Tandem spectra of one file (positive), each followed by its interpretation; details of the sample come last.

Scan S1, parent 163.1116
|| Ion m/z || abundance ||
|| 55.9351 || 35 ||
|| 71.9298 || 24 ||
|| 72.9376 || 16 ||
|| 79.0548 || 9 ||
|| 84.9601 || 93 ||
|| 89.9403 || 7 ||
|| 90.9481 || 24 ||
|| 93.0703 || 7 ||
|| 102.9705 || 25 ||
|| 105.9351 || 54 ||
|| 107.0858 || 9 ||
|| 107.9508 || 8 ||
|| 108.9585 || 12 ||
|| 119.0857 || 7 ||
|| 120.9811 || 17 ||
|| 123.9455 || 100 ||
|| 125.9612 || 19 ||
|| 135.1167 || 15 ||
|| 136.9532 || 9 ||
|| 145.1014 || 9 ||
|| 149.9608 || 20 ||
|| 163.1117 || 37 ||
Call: The ion is C11H15O+. This ion alone may not settle the call. Some main peaks are unassigned, so the spectrum may be mixed. Retention 940 s.

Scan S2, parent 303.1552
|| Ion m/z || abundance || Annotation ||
|| 82.0657 || 3 ||  ||
|| 93.9377 || 2 ||  ||
|| 98.0238 || 5 || C4H4NO2+ ||
|| 98.9103 || 2 ||  ||
|| 106.9977 || 3 ||  ||
|| 111.1169 || 4 ||  ||
|| 126.0553 || 4 || C6H8NO2+ ||
|| 166.0134 || 12 || C7H4NO4+ ||
|| 194.0452 || 23 ||  ||
|| 195.0473 || 3 ||  ||
|| 212.0554 || 56 ||  ||
|| 213.0590 || 4 ||  ||
|| 240.0617 || 5 ||  ||
|| 240.0865 || 100 || C11H14NO5+ ||
|| 241.0894 || 9 ||  ||
|| 269.7235 || 3 ||  ||
|| 286.1283 || 13 || C13H20NO6+ ||
Call: Best ion formula, uncertain: C13H23N2O6+. Retention 943 s.

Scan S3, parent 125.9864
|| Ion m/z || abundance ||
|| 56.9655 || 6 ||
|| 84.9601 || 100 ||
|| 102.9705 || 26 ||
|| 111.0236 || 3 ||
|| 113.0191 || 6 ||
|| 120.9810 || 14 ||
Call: Reads as calcium adduct ion (CaC3H4NO2+). Retention 945 s.

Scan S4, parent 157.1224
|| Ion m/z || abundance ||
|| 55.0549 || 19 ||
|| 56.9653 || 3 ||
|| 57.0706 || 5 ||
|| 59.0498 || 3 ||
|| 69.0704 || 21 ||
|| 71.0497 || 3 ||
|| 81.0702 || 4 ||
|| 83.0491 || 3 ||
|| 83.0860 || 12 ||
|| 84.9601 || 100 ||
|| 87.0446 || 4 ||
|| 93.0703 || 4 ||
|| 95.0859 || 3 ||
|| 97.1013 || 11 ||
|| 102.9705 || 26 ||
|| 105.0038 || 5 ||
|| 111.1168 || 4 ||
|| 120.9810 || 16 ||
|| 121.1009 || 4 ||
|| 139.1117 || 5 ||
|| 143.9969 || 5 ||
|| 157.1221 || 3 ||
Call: C9H17O2+; most likely C9H16O2 as [M+H]+. No structure assigned. Some main peaks are unassigned, so the spectrum may be mixed. Retention 947 s.

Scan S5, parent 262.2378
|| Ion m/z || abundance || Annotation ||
|| 56.0500 || 1 || C3H6N+ ||
|| 58.0655 || 3 || C3H8N+ ||
|| 62.8895 || 1 ||  ||
|| 71.0862 || 1 || C5H11+ ||
|| 71.9296 || 1 ||  ||
|| 74.0604 || 3 || C3H8NO+ ||
|| 78.0450 || 1 ||  ||
|| 88.0761 || 1 || C4H10NO+ ||
|| 122.0813 || 5 || C4H12NO3+ ||
|| 139.0396 || 2 ||  ||
|| 214.2166 || 13 || C13H28NO+ ||
|| 262.2375 || 100 || C14H32NO3+ (precursor) ||
Call: Tentatively N,N-bis(2-hydroxyethyl)decan-1-amine oxide, CCCCCCCCCC[N+]([O-])(CCO)CCO or a related isomer (C14H31NO3, [M+H]+). Retention 950 s.
Candidates for C14H31NO3 [M+H]+, with the chance of each: N,N-bis(2-hydroxyethyl)decan-1-amine oxide, CCCCCCCCCC[N+]([O-])(CCO)CCO 62%; something else 38%

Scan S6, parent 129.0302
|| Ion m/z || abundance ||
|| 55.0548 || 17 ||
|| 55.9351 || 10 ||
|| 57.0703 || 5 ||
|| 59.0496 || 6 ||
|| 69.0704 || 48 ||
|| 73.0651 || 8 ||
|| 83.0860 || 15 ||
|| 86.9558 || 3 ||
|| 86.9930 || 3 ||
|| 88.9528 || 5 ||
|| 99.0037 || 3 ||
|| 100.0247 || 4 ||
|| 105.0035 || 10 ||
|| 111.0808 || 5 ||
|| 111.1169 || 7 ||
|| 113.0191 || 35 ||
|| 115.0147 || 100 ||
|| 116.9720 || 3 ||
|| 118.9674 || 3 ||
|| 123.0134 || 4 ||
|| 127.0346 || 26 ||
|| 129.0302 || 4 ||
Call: Unknown. Retention 954 s.

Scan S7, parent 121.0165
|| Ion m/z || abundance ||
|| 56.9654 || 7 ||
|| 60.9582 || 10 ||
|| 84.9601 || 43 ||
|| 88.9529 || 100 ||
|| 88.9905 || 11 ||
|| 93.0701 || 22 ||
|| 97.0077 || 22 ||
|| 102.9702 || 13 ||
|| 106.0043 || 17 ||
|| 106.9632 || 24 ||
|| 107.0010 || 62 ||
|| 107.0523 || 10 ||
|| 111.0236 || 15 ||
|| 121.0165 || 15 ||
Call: Mass differences fit CH4O to 88.9905. Retention 959 s.

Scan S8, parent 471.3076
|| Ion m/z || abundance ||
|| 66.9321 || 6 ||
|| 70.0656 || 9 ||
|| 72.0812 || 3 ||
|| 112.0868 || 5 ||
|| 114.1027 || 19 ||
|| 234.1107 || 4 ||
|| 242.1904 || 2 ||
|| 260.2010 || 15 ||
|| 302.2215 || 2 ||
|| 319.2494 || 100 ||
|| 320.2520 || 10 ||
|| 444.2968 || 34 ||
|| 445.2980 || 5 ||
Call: Mass differences fit HCN to 444.2968. Small ions: 114.1027 C5H12N3+, 70.0656 C4H8N+. Retention 963 s.

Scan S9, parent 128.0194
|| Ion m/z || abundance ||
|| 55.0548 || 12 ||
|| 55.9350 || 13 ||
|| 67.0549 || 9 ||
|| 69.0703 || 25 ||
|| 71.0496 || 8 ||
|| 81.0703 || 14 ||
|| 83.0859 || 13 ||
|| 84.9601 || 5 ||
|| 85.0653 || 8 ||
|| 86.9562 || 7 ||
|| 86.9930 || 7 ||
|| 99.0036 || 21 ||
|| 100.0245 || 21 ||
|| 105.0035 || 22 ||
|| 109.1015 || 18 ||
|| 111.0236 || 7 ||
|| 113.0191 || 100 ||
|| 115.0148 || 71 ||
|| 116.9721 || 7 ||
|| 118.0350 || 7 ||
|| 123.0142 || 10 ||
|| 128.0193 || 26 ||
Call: Mass differences fit CO to 100.0245. Retention 967 s.

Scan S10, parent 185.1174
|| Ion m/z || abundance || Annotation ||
|| 55.0547 || 25 || C4H7+ ||
|| 79.0545 || 19 || C6H7+ ||
|| 81.0699 || 20 || C6H9+ ||
|| 83.0858 || 28 || C6H11+ ||
|| 93.0702 || 36 || C7H9+ ||
|| 97.0286 || 34 || C5H5O2+ ||
|| 97.1014 || 47 || C7H13+ ||
|| 107.0857 || 26 || C8H11+ ||
|| 111.0439 || 22 || C6H7O2+ ||
|| 114.9564 || 48 ||  ||
|| 115.9640 || 31 ||  ||
|| 116.9720 || 39 ||  ||
|| 117.9797 || 100 ||  ||
|| 121.0648 || 28 || C8H9O+ ||
|| 121.1011 || 65 || C9H13+ ||
|| 125.0961 || 30 || C8H13O+ ||
|| 131.0854 || 62 || C10H11+ ||
|| 132.9668 || 54 ||  ||
|| 133.9745 || 19 ||  ||
|| 149.0962 || 98 || C10H13O+ ||
|| 161.9697 || 39 ||  ||
|| 167.1059 || 36 ||  ||
Call: C10H17O3+; most likely C10H16O3 as [M+H]+. No structure assigned. Retention 968 s.

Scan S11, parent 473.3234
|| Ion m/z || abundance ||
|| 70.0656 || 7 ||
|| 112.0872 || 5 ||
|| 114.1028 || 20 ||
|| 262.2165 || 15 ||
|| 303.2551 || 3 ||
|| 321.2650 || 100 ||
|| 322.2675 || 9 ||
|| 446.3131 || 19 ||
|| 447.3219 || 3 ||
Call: Mass differences fit HCN to 446.3131. Small ions: 114.1028 C5H12N3+, 70.0656 C4H8N+. Retention 971 s.

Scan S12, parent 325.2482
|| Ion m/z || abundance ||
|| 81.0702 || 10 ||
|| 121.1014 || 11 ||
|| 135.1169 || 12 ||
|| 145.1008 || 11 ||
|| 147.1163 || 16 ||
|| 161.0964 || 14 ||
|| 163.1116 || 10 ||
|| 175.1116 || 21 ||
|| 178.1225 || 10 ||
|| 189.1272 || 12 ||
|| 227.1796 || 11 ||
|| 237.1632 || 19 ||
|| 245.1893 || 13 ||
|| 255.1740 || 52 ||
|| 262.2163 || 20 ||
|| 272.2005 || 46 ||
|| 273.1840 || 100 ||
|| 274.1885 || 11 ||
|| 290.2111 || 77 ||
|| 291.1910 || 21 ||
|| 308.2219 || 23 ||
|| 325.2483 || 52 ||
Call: Mass differences fit NH3 to 308.2219, H2O + NH3 to 290.2111. Small ions: 135.1169 C10H15+, 121.1014 C9H13+, 81.0702 C6H9+. Retention 973 s.

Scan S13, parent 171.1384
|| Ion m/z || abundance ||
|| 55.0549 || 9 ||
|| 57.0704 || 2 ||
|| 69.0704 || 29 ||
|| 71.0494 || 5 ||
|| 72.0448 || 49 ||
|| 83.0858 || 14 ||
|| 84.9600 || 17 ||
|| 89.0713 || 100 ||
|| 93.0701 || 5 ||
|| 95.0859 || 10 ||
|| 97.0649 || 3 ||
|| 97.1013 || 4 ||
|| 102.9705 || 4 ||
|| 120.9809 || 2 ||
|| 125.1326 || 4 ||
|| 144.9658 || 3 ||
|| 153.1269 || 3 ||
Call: C10H19O2+; most likely C10H18O2 as [M+H]+. No structure assigned. Retention 982 s.

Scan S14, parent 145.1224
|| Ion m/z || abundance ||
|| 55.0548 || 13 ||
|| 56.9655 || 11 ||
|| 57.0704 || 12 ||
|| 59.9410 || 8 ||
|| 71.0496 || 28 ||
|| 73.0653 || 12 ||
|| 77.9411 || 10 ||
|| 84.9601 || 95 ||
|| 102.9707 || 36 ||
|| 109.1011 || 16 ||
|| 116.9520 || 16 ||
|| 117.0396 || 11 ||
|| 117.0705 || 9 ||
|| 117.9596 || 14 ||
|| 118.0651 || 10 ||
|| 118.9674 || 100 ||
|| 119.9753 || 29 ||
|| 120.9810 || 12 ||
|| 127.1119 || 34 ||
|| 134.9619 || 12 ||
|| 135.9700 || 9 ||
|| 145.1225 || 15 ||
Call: C8H17O2+; most likely C8H16O2 as [M+H]+. No structure assigned. Some main peaks are unassigned, so the spectrum may be mixed. Retention 996 s.

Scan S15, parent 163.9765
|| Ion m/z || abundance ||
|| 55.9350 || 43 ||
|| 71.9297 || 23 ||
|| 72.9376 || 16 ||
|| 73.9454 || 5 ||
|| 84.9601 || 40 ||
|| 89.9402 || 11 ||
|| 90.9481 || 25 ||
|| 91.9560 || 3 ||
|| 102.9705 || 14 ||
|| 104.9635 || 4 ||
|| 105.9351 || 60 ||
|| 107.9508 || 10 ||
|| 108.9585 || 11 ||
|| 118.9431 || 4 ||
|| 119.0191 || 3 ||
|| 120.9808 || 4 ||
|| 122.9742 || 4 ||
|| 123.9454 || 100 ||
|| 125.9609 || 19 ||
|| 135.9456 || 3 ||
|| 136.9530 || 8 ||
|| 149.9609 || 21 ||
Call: Likely inorganic or metal-containing ion. Retention 998 s.

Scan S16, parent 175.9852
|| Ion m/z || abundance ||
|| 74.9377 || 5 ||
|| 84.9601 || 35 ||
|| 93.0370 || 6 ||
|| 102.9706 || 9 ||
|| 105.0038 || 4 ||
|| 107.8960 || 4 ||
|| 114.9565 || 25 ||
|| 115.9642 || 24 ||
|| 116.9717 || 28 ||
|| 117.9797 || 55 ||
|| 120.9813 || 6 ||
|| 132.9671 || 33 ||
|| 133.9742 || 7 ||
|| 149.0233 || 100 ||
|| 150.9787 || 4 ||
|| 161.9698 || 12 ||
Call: Likely inorganic or metal-containing ion. Retention 1000 s.

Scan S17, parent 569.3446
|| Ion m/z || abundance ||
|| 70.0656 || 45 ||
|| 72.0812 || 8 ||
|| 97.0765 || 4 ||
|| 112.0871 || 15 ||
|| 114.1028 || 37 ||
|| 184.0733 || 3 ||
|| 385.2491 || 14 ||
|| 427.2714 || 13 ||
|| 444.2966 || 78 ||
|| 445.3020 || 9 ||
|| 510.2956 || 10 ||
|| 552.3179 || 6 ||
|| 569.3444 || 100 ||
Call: Small ions: 114.1028 C5H12N3+, 112.0871 C5H10N3+, 72.0812 C4H10N+, 70.0656 C4H8N+. Ranked ion formulas (unconfirmed): C30H45N6O5+ (score 0.32, explains 94%). Retention 1002 s.

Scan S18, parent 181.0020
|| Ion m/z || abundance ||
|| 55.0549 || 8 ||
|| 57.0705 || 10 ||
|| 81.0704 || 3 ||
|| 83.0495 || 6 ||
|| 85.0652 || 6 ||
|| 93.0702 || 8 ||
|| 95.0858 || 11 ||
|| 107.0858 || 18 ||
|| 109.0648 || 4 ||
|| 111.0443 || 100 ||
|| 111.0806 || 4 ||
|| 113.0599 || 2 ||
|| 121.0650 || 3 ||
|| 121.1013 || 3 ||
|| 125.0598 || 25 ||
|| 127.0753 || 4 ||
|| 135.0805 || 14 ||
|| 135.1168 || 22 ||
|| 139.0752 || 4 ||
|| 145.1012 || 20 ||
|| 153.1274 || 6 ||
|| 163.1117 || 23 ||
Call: Unknown. Retention 1008 s.

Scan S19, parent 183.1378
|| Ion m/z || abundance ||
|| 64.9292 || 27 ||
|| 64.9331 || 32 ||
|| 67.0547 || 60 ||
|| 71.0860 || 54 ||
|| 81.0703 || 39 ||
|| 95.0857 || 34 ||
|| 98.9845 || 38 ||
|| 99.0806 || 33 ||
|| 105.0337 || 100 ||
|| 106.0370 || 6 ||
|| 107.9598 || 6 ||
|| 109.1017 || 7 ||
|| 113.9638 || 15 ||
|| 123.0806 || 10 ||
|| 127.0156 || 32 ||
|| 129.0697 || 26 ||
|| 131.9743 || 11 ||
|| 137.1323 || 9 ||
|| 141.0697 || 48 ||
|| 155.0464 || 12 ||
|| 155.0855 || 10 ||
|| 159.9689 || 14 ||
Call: The ion is C11H19O2+. Some main peaks are unassigned, so the spectrum may be mixed. Retention 1018 s.

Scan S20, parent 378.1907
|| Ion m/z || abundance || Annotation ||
|| 91.0540 || 2 ||  ||
|| 107.0498 || 3 ||  ||
|| 109.0289 || 13 || C6H5O2+ ||
|| 109.0652 || 7 || C7H9O+ ||
|| 119.0498 || 2 ||  ||
|| 135.0439 || 7 || C8H7O2+ ||
|| 137.0597 || 100 || C8H9O2+ ||
|| 138.0631 || 5 ||  ||
|| 163.0753 || 44 || C10H11O2+ ||
|| 165.0906 || 2 ||  ||
|| 181.0856 || 22 || C10H13O3+ ||
|| 207.1010 || 3 ||  ||
|| 225.1116 || 16 || C12H17O4+ ||
|| 317.1388 || 4 ||  ||
|| 361.1651 || 8 || C20H25O6+ ||
|| 378.1913 || 21 || C20H28NO6+ (precursor) ||
Call: Tentatively Dibenzo-18-crown-6, c1ccc2c(c1)OCCOCCOc1ccccc1OCCOCCO2 (C20H24O6, [M+NH4]+). Retention 1024 s.
Candidates for C20H24O6 [M+NH4]+, with the chance of each: Dibenzo-18-crown-6, c1ccc2c(c1)OCCOCCOc1ccccc1OCCOCCO2 69%; c1ccc2c(c1)OCCOCCOCCOc1ccccc1OCCO2 7%; something else 24%

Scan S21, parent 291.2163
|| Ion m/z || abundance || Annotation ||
|| 57.0341 || 100 || C3H5O+ ||
|| 59.0498 || 21 || C3H7O+ ||
|| 81.0704 || 5 || C6H9+ ||
|| 99.0807 || 17 || C6H11O+ ||
|| 101.0961 || 7 || C6H13O+ ||
|| 115.0756 || 9 || C6H11O2+ ||
|| 117.0907 || 3 ||  ||
|| 157.1225 || 21 || C9H17O2+ ||
|| 219.0177 || 3 ||  ||
|| 291.2170 || 4 || C15H31O5+ (precursor) ||
Call: Tentatively C=CCOCC(C)OCC(C)OCC(C)OCC(C)O or a related isomer (C15H30O5, [M+H]+). Retention 1024 s.
Candidates for C15H30O5 [M+H]+, with the chance of each: C=CCOCC(C)OCC(C)OCC(C)OCC(C)O 40%; 2-[2-[2-(2-prop-2-enoxypropoxy)propoxy]propoxy]propan-1-ol, C=CCOC(C)COC(C)COC(C)COC(C)CO 18%; something else 42%

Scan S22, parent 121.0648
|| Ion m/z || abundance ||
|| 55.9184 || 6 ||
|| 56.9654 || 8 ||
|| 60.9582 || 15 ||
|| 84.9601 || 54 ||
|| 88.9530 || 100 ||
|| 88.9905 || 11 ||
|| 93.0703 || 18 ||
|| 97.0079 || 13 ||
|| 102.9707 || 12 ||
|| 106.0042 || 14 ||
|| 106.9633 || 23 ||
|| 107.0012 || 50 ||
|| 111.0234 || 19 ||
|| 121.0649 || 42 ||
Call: Best ion formula, uncertain: C8H9O+. This spectrum alone may not be enough to confirm it. Some main peaks are unassigned, so the spectrum may be mixed. Retention 1027 s.

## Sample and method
Organism or sample type: Pavona decussata
Mass spectrometer: ThermoTM Q-ExactiveTM mass spectrometer
Preparation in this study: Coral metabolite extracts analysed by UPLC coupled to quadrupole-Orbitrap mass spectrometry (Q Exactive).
This injection: material: coral
Dataset: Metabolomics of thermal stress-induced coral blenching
